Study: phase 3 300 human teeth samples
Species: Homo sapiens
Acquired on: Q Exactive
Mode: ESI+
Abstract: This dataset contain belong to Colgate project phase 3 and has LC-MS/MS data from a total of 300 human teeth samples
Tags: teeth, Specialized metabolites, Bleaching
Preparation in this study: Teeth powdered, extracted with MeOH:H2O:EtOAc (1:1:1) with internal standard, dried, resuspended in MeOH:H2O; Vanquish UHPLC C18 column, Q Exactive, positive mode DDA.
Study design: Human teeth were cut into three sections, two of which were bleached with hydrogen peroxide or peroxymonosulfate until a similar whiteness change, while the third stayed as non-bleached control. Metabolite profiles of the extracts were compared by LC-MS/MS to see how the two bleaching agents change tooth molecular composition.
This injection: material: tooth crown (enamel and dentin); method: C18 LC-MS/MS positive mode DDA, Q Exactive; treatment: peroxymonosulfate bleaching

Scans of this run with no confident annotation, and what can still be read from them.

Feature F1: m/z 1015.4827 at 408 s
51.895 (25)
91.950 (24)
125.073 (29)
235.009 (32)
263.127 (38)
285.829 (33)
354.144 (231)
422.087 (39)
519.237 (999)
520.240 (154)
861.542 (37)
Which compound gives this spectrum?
Tentative composition C58H72NaO14+.
Assigned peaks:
354.144 C19H23NaO5+•
519.237 C29H36NaO7+

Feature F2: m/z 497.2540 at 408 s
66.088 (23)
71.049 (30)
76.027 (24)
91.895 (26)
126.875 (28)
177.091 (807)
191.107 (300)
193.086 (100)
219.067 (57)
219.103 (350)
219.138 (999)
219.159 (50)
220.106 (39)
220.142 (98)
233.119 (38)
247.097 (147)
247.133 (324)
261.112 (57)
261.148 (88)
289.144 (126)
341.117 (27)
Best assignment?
Tentative composition C29H37O7+. Another ion of the same compound would help confirm this.
Assigned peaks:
177.091 C11H13O2+
191.107 C12H15O2+
193.086 C11H13O3+
219.138 C14H19O2+
219.159 C11H23O4+
247.097 C14H15O4+
247.133 C15H19O3+
261.112 C15H17O4+
261.148 C16H21O3+
289.144 C17H21O4+

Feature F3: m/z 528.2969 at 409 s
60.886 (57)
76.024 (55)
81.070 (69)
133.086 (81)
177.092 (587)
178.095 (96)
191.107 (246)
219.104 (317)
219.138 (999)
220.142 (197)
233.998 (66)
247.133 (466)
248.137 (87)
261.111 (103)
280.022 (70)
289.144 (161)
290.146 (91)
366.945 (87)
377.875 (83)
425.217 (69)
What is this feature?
By mass alone: 133.086 C6H13O3+, 81.070 C6H9+.

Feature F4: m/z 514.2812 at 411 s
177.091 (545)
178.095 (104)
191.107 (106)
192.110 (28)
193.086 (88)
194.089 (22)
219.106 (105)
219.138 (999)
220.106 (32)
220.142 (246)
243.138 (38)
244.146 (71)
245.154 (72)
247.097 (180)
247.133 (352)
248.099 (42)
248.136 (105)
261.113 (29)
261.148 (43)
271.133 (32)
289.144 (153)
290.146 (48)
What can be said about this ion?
Tentatively C=C(C)C(=O)OCCOCCOc1ccc(C(C)(C)c2ccc(OCCOC(=O)C(=C)C)cc2)cc1 or a related isomer (C29H36O7, [M+NH4]+). A better scan would help confirm this.
Candidates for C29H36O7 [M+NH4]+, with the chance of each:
C=C(C)C(=O)OCCOCCOc1ccc(C(C)(C)c2ccc(OCCOC(=O)C(=C)C)cc2)cc1 (0.28)
something else (0.72)
Assigned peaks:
177.091 C11H13O2+
191.107 C12H15O2+
193.086 C11H13O3+
219.106 C16H13N+•
219.138 C14H19O2+
245.154 C16H21O2+
247.097 C14H15O4+
247.133 C15H19O3+
261.148 C16H21O3+
289.144 C17H21O4+

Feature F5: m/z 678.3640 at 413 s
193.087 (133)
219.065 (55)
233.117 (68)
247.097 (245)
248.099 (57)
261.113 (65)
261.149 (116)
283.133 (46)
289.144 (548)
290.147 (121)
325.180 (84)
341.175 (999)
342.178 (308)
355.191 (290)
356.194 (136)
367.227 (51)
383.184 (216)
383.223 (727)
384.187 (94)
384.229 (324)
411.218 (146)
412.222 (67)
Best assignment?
Tentative composition C39H52NO9+.
Assigned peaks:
193.087 C11H13O3+
219.065 C12H11O4+
233.117 C14H17O3+
247.097 C14H15O4+
261.113 C15H17O4+
261.149 C16H21O3+
283.133 C18H19O3+
289.144 C17H21O4+
325.180 C21H25O3+
341.175 C21H25O4+
355.191 C22H27O4+
367.227 C24H31O3+
383.223 C24H31O4+
411.218 C25H31O5+

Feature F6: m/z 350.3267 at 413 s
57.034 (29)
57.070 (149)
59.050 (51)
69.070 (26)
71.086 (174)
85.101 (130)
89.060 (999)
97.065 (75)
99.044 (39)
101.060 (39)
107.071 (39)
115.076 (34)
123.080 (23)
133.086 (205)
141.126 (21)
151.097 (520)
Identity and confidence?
Tentatively 2-[2-(2-tridecoxyethoxy)ethoxy]ethanol, CCCCCCCCCCCCCOCCOCCOCCO or a related isomer (C19H40O4, [M+NH4]+). Likely class: Organooxygen compounds.
Candidates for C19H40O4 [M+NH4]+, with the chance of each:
2-[2-(2-tridecoxyethoxy)ethoxy]ethanol, CCCCCCCCCCCCCOCCOCCOCCO (0.57)
2-[2-[2-(11-methyldodecoxy)ethoxy]ethoxy]ethanol, CC(C)CCCCCCCCCCOCCOCCOCCO (0.07)
something else (0.36)
Assigned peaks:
57.070 C4H9+
59.050 C3H7O+
71.086 C5H11+
85.101 C6H13+
97.065 C6H9O+
151.097 C6H15O4+

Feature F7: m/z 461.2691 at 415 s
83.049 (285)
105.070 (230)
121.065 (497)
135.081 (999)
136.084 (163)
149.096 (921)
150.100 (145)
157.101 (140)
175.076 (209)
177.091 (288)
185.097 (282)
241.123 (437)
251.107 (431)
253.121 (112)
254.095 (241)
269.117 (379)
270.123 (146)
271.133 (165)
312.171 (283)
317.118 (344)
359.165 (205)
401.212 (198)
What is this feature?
Tentative composition C30H37O4+.
Assigned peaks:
83.049 C5H7O+
105.070 C8H9+
121.065 C8H9O+
135.081 C9H11O+
149.096 C10H13O+
157.101 C12H13+
175.076 C11H11O2+
177.091 C11H13O2+
185.097 C13H13O+
241.123 C16H17O2+
251.107 C17H15O2+
254.095 C16H14O3+•
269.117 C17H17O3+
271.133 C17H19O3+
317.118 C21H17O3+
359.165 C24H23O3+
401.212 C27H29O3+ (loss of C3H8O)

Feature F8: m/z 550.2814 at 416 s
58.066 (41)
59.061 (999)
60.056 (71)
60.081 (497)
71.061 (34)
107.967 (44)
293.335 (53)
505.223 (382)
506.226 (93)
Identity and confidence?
By mass alone: 60.081 C3H10N+, 59.061 C2H7N2+.

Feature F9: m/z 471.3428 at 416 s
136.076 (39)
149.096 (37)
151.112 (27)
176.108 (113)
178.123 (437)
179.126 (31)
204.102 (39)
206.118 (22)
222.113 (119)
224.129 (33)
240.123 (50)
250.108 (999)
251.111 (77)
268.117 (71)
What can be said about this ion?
Tentative composition C25H47N2O6+. Another ion of the same compound would help confirm this.
Assigned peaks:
176.108 C11H14NO+
178.123 C11H16NO+
222.113 C12H16NO3+
240.123 C12H18NO4+
250.108 C13H16NO4+

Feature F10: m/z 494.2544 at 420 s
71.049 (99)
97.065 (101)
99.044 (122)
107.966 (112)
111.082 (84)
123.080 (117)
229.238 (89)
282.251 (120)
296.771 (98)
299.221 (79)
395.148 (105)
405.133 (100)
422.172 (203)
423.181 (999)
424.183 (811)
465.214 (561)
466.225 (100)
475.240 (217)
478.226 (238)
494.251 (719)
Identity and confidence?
By mass alone: 99.044 C5H7O2+, 97.065 C6H9O+, 71.049 C4H7O+.

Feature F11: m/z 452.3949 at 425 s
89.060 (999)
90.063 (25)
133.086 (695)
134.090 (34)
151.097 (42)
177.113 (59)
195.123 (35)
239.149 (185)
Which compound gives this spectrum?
[M+NH4]+ of C24H50O6; probably CCCCCCCCCCCCCCOCCOCCOCCOCCOCCO or a near isomer. Likely class: Organooxygen compounds.
Candidates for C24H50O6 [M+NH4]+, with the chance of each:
CCCCCCCCCCCCCCOCCOCCOCCOCCOCCO (0.74)
something else (0.26)
Assigned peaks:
151.097 C6H15O4+
239.149 C10H23O6+

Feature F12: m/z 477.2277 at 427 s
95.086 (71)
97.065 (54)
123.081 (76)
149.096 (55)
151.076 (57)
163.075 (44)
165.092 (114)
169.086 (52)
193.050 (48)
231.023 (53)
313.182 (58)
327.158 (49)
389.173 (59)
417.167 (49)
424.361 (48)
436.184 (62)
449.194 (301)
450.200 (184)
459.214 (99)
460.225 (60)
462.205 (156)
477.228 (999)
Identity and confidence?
By mass alone: 169.086 C9H13O3+, 165.092 C10H13O2+, 151.076 C9H11O2+, 149.096 C10H13O+, 97.065 C6H9O+, 95.086 C7H11+.

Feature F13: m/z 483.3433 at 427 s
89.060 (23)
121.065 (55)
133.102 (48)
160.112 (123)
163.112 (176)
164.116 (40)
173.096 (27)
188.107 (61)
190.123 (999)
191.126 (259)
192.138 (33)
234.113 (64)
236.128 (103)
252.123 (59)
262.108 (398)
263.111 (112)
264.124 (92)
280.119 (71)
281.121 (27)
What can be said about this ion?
Tentative composition C26H47N2O6+. Another ion of the same compound would help confirm this.
Assigned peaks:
121.065 C8H9O+
133.102 C10H13+
160.112 C11H14N+
163.112 C11H15O+
188.107 C12H14NO+
190.123 C12H16NO+
234.113 C13H16NO3+
236.128 C13H18NO3+
252.123 C13H18NO4+
262.108 C14H16NO4+
264.124 C14H18NO4+

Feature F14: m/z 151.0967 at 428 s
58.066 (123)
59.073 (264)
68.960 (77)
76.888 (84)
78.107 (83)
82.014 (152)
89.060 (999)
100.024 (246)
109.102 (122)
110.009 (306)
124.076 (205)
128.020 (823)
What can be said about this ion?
[M+H]+ of C6H14O4, probably Triethylene glycol, OCCOCCOCCO. Some main peaks are unassigned, so the spectrum may be mixed.

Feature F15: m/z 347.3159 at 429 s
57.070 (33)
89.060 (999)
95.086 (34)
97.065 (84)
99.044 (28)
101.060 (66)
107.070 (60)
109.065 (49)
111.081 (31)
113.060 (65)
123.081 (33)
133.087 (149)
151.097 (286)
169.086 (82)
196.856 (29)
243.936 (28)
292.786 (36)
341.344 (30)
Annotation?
Tentatively 2-[2-(2-tetradecoxyethoxy)ethoxy]ethanol, CCCCCCCCCCCCCCOCCOCCOCCO or a related isomer (C20H42O4, [M+H]+). Likely class: Organooxygen compounds.
Candidates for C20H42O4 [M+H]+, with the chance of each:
2-[2-(2-tetradecoxyethoxy)ethoxy]ethanol, CCCCCCCCCCCCCCOCCOCCOCCO (0.56)
something else (0.44)
Assigned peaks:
97.065 C6H9O+
101.060 C5H9O2+
107.070 C4H11O3+
109.065 C7H9O+
113.060 C6H9O2+
151.097 C6H15O4+
